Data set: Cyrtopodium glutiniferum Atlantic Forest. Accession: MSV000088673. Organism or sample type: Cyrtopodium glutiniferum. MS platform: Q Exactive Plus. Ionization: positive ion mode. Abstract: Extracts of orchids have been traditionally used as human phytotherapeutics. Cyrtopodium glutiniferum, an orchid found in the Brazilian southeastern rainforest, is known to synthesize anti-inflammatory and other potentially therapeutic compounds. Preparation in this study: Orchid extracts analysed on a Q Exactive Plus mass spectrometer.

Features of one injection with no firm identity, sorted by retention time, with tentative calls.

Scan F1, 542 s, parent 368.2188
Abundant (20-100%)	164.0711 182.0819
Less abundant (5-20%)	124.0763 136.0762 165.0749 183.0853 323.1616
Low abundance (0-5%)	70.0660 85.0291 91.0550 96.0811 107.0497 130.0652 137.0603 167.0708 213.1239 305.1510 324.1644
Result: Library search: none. Ranked ion formulas (unconfirmed): C18H30N3O5+ (85% of fragment height). Top candidate: [M+H]+ of C18H29N3O5. If C18H30N3O5+: peaks explained: 323.1616 C16H23N2O5+, 182.0819 C9H12NO3+, 164.0711 C9H10NO2+, 136.0762 C8H10NO+, 124.0763 C7H10NO+. Losses from the precursor: C2H7N to 323.1616.

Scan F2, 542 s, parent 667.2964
Abundant (20-100%)	345.1432
Less abundant (5-20%)	204.0638 [C9H11NNaO3+] 346.1465
Low abundance (0-5%)	72.0816 86.0972 205.0661 206.0432 207.0506 327.1329
Result: Ion formula probably C32H44N4NaO10+.

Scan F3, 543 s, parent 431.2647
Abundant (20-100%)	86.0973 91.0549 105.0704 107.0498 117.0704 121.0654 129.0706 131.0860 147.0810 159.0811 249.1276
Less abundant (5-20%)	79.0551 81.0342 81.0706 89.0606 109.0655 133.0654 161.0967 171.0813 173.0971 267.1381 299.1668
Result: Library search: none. Formula: undetermined. Small ions: 161.0967 C11H13O+, 159.0811 C11H11O+, 147.0810 C10H11O+, 131.0860 C10H11+, 129.0706 C10H9+, 121.0654 C8H9O+, 117.0704 C9H9+, 109.0655 C7H9O+, 107.0498 C7H7O+, 105.0704 C8H9+, 91.0549 C7H7+, 89.0606 C4H9O2+, 86.0973 C5H12N+, 81.0706 C6H9+, 81.0342 C5H5O+, 79.0551 C6H7+.

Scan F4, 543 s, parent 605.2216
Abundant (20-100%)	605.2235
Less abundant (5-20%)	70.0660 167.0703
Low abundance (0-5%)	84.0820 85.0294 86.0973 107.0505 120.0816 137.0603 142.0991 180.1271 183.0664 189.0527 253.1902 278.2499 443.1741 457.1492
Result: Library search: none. Formula: undetermined. Small ions: 120.0816 C8H10N+, 86.0973 C5H12N+.

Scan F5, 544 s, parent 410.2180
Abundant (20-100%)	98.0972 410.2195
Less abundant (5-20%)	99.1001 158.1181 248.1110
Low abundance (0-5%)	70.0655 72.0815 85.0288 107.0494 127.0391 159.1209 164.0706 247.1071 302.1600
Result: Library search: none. Ranked ion formulas (unconfirmed): C21H32NO7+ (70% of fragment height). Small ions: 158.1181 C8H16NO2+, 98.0972 C6H12N+.

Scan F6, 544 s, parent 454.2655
Abundant (20-100%)	95.0862 [C7H11+] 101.0602 [C5H9O2+] 107.0496 [C7H7O+] 113.0965 [C7H13O+] 119.0865 [C9H11+] 129.0553 [C6H9O3+] 161.1331 [C12H17+] 175.1489 [C13H19+] 203.1433 [C14H19O+] 221.1545 [C14H21O2+] 239.1647 [C14H23O3+] 257.1751 275.1877 [C14H27O5+ (loss of C6H13NO5)]
Less abundant (5-20%)	67.0550 [C5H7+] 84.0814 111.0445 [C6H7O2+] 128.0711 130.0653 147.0652 [C6H11O4+] 203.0529 206.0553 258.1784
Result: Ion C20H40NO10+, likely [M+NH4]+ of C20H36O10; structure open.

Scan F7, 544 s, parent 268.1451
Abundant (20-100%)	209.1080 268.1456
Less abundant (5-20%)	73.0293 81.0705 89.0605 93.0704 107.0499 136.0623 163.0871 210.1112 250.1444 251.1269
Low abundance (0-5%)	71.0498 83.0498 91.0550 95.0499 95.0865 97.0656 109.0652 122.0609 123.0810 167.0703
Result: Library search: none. Ranked ion formulas (unconfirmed): C16H18N3O+ (63% of fragment height). Top candidate: [M+H]+ of C16H17N3O. If C16H18N3O+: fragments: 209.1080 C14H13N2+, 163.0871 C9H11N2O+, 123.0810 C8H11O+, 109.0652 C7H9O+, 107.0499 C7H7O+, 95.0499 C6H7O+, 93.0704 C7H9+, 81.0705 C6H9+, 71.0498 C4H7O+.

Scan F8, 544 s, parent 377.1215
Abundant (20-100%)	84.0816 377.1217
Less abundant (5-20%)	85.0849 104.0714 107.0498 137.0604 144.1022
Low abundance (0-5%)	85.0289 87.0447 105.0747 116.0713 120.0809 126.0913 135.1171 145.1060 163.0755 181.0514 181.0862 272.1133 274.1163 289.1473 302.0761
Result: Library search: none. Formula: undetermined. Small ions: 137.0604 C8H9O2+, 107.0498 C7H7O+, 104.0714 C4H10NO2+, 84.0816 C5H10N+.

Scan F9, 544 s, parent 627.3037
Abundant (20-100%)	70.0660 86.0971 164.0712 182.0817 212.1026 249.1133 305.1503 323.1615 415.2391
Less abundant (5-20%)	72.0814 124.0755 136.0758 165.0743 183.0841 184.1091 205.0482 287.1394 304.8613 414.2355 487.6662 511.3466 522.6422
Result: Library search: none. Formula: undetermined. Small ions: 86.0971 C5H12N+, 72.0814 C4H10N+, 70.0660 C4H8N+.

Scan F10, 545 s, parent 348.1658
Abundant (20-100%)	85.0292 [C4H5O2+] 97.0291 [C5H5O2+] 107.0498 [C7H7O+] 109.1019 [C8H13+] 124.1126 137.0600 [C8H9O2+] 138.0550 151.1122 [C10H15O+ (loss of C5H11NO7)] 169.0863 [C9H13O3+ (loss of C6H13NO5)] 169.1231 [C10H17O2+ (loss of C5H9NO6)] 187.0604 [C8H11O5+ (loss of C7H15NO3)] 302.1768
Less abundant (5-20%)	69.0343 [C4H5O+] 79.0548 [C6H7+] 81.0341 [C5H5O+] 81.0707 [C6H9+] 91.0549 [C7H7+] 95.0496 [C6H7O+] 97.1017 [C7H13+] 127.0399 [C6H7O3+] 177.0554 [C10H9O3+ (loss of C5H17NO5)] 303.1806
Result: Composition C15H26NO8+; not identified further. This scan alone may not settle the call.

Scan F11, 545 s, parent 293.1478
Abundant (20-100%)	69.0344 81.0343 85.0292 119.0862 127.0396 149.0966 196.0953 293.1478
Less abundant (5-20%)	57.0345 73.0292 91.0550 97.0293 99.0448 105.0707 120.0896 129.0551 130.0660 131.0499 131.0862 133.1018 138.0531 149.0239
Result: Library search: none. Formula: undetermined. Small ions: 149.0966 C10H13O+, 133.1018 C10H13+, 129.0551 C6H9O3+, 127.0396 C6H7O3+, 119.0862 C9H11+, 105.0707 C8H9+, 99.0448 C5H7O2+, 97.0293 C5H5O2+, 91.0550 C7H7+, 85.0292 C4H5O2+, 81.0343 C5H5O+, 73.0292 C3H5O2+.

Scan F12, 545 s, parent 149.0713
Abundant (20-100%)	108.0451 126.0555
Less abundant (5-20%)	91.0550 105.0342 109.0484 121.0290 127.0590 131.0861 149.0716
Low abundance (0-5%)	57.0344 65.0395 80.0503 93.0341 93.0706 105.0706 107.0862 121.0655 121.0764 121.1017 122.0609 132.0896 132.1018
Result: Ion formula probably C8H9N2O+. Much of the strong signal is not assigned to this ion.

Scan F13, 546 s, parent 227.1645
Abundant (20-100%)	71.0499 [C4H7O+ (loss of C9H16O2)] 81.0707 [C6H9+ (loss of C7H14O3)] 93.0707 [C7H9+ (loss of C6H14O3)] 95.0499 [C6H7O+ (loss of C7H16O2)] 95.0862 [C7H11+ (loss of C6H12O3)] 99.0448 [C5H7O2+ (loss of C8H16O)] 100.1128 107.0863 [C8H11+ (loss of C5H12O3)] 109.0655 [C7H9O+ (loss of C6H14O2)] 109.1017 [C8H13+ (loss of C5H10O3)] 114.0557 121.1018 [C9H13+ (loss of C4H10O3)] 133.1017 [C10H13+ (loss of C3H10O3)] 149.0966 [C10H13O+ (loss of C3H10O2)] 167.0708 177.0553 191.1067 191.1437 [C13H19O+ (loss of 2 H2O)]
Less abundant (5-20%)	97.0655 [C6H9O+ (loss of C7H14O2)] 121.0654 [C8H9O+ (loss of C5H14O2)] 145.1017 [C11H13+ (loss of C2H10O3)] 155.0706 [C8H11O3+ (loss of C5H12)]
Result: Ion C13H23O3+, likely [M+H]+ of C13H22O3; structure open.

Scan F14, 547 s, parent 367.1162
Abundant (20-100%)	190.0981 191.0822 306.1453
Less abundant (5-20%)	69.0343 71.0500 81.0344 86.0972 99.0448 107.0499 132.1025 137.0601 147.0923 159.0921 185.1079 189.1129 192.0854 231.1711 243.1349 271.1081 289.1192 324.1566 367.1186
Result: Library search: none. Formula: undetermined. Small ions: 159.0921 C10H11N2+, 147.0923 C9H11N2+, 132.1025 C6H14NO2+, 107.0499 C7H7O+, 99.0448 C5H7O2+, 86.0972 C5H12N+, 81.0344 C5H5O+, 71.0500 C4H7O+, 69.0343 C4H5O+.

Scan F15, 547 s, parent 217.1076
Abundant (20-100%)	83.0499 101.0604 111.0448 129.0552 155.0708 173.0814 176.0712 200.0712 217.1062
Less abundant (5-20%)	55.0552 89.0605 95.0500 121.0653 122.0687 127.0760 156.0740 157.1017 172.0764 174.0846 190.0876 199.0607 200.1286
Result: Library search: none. Formula: undetermined. Losses from the precursor: C6H10O5 to 55.0552. Small ions: 172.0764 C11H10NO+, 155.0708 C8H11O3+, 129.0552 C6H9O3+, 127.0760 C7H11O2+, 111.0448 C6H7O2+, 101.0604 C5H9O2+, 95.0500 C6H7O+, 89.0605 C4H9O2+, 83.0499 C5H7O+.

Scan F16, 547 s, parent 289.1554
Abundant (20-100%)	60.0453 [C2H6NO+] 88.0401 [C3H6NO2+] 106.0505 [C3H8NO3+ (loss of C13H13N)] 121.1018 [C9H13+ (loss of C7H8N2O3)] 139.1119 [C9H15O+ (loss of C7H6N2O2)] 197.0603 [C13H9O2+ (loss of C3H12N2O)] 208.1337 [C12H18NO2+ (loss of C4H3NO)] 225.0555 226.1443 244.1546 257.0813 272.1501
Less abundant (5-20%)	69.0709 [C5H9+] 81.0706 [C6H9+] 93.0706 [C7H9+ (loss of C9H12N2O3)] 95.0861 [C7H11+ (loss of C9H10N2O3)] 109.0657 [C7H9O+ (loss of C9H12N2O2)] 152.1071 [C9H14NO+ (loss of C7H7NO2)] 195.1134 [C10H15N2O2+ (loss of C6H6O)] 203.1281 253.1449 289.1572 [precursor]
Result: Ion C16H21N2O3+, likely [M+H]+ of C16H20N2O3; structure open. This scan alone may not settle the call.

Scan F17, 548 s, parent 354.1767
Abundant (20-100%)	59.0499 [C3H7O+] 85.0290 [C4H5O2+] 97.0291 [C5H5O2+] 103.0761 [C5H11O2+] 105.0189 [C3H5O4+] 107.0497 [C7H7O+] 109.0287 [C6H5O2+] 127.0396 [C6H7O3+] 137.0601 [C8H9O2+] 167.0703 [C9H11O3+ (loss of C5H17NO6)] 175.0759 [C11H11O2+ (loss of C3H17NO7)] 193.0862 [C11H13O3+ (loss of C3H15NO6)] 313.1270
Less abundant (5-20%)	69.0341 [C4H5O+] 70.0658 81.0342 [C5H5O+] 87.0446 [C4H7O2+] 175.1335 [C9H19O3+ (loss of C5H9NO6)] 201.0549 231.0498 263.0826 323.0921
Result: Ion C14H28NO9+, likely [M+NH4]+ of C14H24O9; structure open. This scan alone may not settle the call.

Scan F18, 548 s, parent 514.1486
Abundant (20-100%)	70.0660 [C4H8N+] 86.0972 [C5H12N+] 107.0498 [C7H7O+]
Less abundant (5-20%)	74.0608 [C3H8NO+] 84.0815 [C5H10N+] 98.0609 [C5H8NO+] 137.0601 [C8H9O2+] 140.0704 [C7H10NO2+] 141.1019 169.0977 211.1444 402.3339 482.1919 514.1501 [precursor]
Low abundance (0-5%)	72.0815 [C4H10N+] 85.0286 [C4H5O2+] 122.0609 [C7H8NO+] 183.1508 187.1088 352.3100 383.2307 402.4539
Result: Ion C24H29KNO9+, likely [M+K]+ of C24H29NO9; structure open. Class: Organooxygen compounds. Another ion of the same compound would help confirm this.

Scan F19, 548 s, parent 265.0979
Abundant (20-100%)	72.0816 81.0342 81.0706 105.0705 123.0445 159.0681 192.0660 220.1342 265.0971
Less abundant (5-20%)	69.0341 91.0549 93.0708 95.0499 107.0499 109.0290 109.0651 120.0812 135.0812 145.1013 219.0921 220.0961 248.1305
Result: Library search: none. Formula: undetermined. Losses from the precursor: CH2O2 to 219.0921. Small ions: 135.0812 C9H11O+, 123.0445 C7H7O2+, 109.0651 C7H9O+, 109.0290 C6H5O2+, 107.0499 C7H7O+, 105.0705 C8H9+, 95.0499 C6H7O+, 93.0708 C7H9+, 91.0549 C7H7+, 81.0706 C6H9+, 81.0342 C5H5O+, 72.0816 C4H10N+, 69.0341 C4H5O+.

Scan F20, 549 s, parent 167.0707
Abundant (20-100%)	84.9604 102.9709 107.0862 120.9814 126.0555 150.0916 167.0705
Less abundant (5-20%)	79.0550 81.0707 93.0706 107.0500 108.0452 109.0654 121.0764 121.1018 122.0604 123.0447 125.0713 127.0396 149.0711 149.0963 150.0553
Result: Ion formula probably C9H11O3+.

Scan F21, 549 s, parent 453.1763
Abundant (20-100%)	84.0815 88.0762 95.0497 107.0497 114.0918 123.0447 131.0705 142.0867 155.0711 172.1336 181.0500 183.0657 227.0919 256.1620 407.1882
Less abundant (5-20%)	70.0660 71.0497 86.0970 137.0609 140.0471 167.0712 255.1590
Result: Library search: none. Formula: undetermined. Small ions: 167.0712 C9H11O3+, 155.0711 C8H11O3+, 142.0867 C7H12NO2+, 137.0609 C8H9O2+, 123.0447 C7H7O2+, 114.0918 C6H12NO+, 107.0497 C7H7O+, 95.0497 C6H7O+, 88.0762 C4H10NO+, 86.0970 C5H12N+, 84.0815 C5H10N+, 71.0497 C4H7O+.

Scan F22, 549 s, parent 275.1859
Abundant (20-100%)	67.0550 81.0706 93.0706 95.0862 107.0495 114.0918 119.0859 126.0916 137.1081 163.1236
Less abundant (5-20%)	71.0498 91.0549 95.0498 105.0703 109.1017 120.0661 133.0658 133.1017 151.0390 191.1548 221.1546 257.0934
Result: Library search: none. Formula: undetermined. Losses from the precursor: 3 H2O to 221.1546. Small ions: 163.1236 C10H15N2+, 137.1081 C8H13N2+, 126.0916 C7H12NO+, 114.0918 C6H12NO+, 109.1017 C8H13+, 95.0862 C7H11+, 81.0706 C6H9+, 71.0498 C4H7O+, 67.0550 C5H7+.
